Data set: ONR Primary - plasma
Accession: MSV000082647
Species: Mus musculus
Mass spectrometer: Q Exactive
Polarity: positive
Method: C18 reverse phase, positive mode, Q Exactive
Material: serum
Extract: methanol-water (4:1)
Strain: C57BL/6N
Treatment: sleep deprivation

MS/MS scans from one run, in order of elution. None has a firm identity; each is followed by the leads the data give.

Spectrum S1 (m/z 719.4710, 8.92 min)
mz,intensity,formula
57.0340,4,C3H5O+
59.0496,30,C3H7O+
67.0545,4,C5H7+
69.0702,5,C5H9+
81.0701,17,C6H9+
83.0855,5,C6H11+
89.0596,5,
93.0697,4,C7H9+
97.1010,24,C7H13+
107.0849,4,C8H11+
117.0912,5,C6H13O2+
125.0961,25,C8H13O+
189.1122,13,C9H17O4+
211.0938,59,C9H16NaO4+
227.1285,28,C12H19O4+
437.2129,19,
531.3658,34,C30H52NaO6+
719.4708,100,precursor
-> Ion formula probably C39H68NaO10+.

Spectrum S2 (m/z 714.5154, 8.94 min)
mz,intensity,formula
57.0339,9,C3H5O+
59.0496,88,C3H7O+
81.0701,12,C6H9+
83.0856,9,C6H11+
89.0598,10,
97.1012,31,C7H13+
109.1005,7,C8H13+
117.0913,11,C6H13O2+
125.0959,44,C8H13O+
130.0852,7,
153.0915,7,C9H13O2+
171.1018,8,C9H15O3+
189.1119,44,C9H17O4+
227.1282,100,C12H19O4+
397.2224,24,C21H33O7+
415.2337,24,C21H35O8+
509.3858,22,
700.6191,6,
-> Ion formula probably C39H72NO10+.

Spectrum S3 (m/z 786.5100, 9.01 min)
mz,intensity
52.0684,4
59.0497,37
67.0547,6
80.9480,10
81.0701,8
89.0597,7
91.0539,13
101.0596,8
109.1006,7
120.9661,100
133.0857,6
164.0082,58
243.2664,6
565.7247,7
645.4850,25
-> Ion formula probably C45H73NO8P+. This scan alone may not settle the call.

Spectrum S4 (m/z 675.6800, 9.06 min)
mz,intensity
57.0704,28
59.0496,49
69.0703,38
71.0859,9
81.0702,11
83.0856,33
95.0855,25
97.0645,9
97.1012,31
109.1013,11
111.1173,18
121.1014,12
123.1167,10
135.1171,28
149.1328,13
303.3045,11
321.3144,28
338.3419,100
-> The ion at 338.3419 would be the monomer if this is a proton-bound dimer. Fragments with one fitting formula: 149.1328 C11H17+, 135.1171 C10H15+, 123.1167 C9H15+, 121.1014 C9H13+, 111.1173 C8H15+, 109.1013 C8H13+, 97.1012 C7H13+, 97.0645 C6H9O+, 95.0855 C7H11+, 83.0856 C6H11+, 81.0702 C6H9+, 71.0859 C5H11+, 69.0703 C5H9+, 59.0496 C3H7O+, 57.0704 C4H9+.

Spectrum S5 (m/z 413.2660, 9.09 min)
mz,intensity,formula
69.0701,4,C5H9+
81.0699,5,C6H9+
93.0701,4,C7H9+
95.0854,8,C7H11+
109.1009,15,C8H13+
110.1044,5,
133.1013,6,C10H13+
147.1158,5,
159.1170,25,C12H15+
161.1328,12,C12H17+
171.0054,5,
187.1483,4,C14H19+
199.1487,5,C15H19+
213.1635,5,C16H21+
255.2125,7,
301.1412,12,C16H22NaO4+
395.3677,24,
413.2659,100,precursor
-> C24H38NaO4+; most likely C24H38O4 as [M+Na]+. No structure assigned. Likely class: Steroids and steroid derivatives. Estimated probability 0.79.
Chance of each structure for C24H38O4 [M+Na]+: 11% Apocholic acid, CC(CCC(=O)O)C1CCC2=C3CCC4CC(O)CCC4(C)C3CC(O)C21C; 5% 3beta,6beta-Dihydroxychol-4-en-24-oic Acid, CC(CCC(=O)O)C1CCC2C3CC(O)C4=CC(O)CCC4(C)C3CCC12C; 84% not listed

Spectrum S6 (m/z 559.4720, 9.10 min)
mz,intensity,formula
67.0546,19,C5H7+
69.0702,23,C5H9+
81.0701,27,C6H9+
83.0856,17,C6H11+
87.0553,100,
88.0758,41,
93.0699,17,C7H9+
95.0854,28,C7H11+
97.1012,16,C7H13+
107.0854,14,C8H11+
109.1012,20,C8H13+
121.1011,13,C9H13+
131.0853,12,C10H11+
135.1169,6,C10H15+
147.1165,13,C11H15+
305.2480,10,C20H33O2+
541.4609,6,C36H61O3+ loss of H2O
559.4677,46,precursor
-> Ion formula probably C36H63O4+. This scan alone may not settle the call. Estimated probability 0.80.

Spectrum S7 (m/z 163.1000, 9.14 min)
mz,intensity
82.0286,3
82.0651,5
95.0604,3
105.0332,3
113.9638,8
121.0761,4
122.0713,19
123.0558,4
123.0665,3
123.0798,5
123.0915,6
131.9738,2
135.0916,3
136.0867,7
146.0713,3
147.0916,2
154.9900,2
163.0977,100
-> Unknown.

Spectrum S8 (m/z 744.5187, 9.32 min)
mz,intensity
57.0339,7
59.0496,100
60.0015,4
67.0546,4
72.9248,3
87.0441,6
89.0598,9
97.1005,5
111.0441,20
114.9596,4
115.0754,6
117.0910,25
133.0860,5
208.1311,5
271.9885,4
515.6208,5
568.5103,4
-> Formula candidates: C47H70NO6+ (76% of fragment height); C40H75NO9P+ (76% of fragment height). Fragments with one fitting formula: 117.0910 C6H13O2+, 115.0754 C6H11O2+, 111.0441 C6H7O2+, 89.0598 C4H9O2+, 87.0441 C4H7O2+, 59.0496 C3H7O+, 57.0339 C3H5O+.

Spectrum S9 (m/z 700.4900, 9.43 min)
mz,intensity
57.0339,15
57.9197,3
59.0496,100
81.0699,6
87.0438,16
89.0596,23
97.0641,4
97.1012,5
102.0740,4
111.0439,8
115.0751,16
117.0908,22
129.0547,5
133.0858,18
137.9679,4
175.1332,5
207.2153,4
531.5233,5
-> Formula candidates: C38H71NO8P+ (80% of fragment height). The first would be C38H70NO8P as [M+H]+. Assuming C38H71NO8P+: peaks explained: 175.1332 C9H19O3+, 129.0547 C6H9O3+, 117.0908 C6H13O2+, 115.0751 C6H11O2+, 111.0439 C6H7O2+, 97.1012 C7H13+, 87.0438 C4H7O2+, 81.0699 C6H9+, 59.0496 C3H7O+, 57.0339 C3H5O+.

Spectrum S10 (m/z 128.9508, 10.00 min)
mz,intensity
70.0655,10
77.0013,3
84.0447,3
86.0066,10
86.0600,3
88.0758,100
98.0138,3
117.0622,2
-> Unassigned.

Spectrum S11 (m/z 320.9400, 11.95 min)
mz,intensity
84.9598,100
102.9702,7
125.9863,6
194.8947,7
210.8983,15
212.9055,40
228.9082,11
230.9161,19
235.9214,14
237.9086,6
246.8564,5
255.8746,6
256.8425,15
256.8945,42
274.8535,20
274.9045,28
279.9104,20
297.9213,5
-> Likely inorganic or metal-containing ion. Estimated probability 0.80.

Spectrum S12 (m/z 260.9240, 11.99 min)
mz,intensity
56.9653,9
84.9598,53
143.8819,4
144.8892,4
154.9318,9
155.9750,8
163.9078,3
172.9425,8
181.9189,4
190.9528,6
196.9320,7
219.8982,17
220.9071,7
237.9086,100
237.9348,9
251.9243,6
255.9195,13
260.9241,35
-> Likely inorganic or metal-containing ion. Estimated probability 0.80.
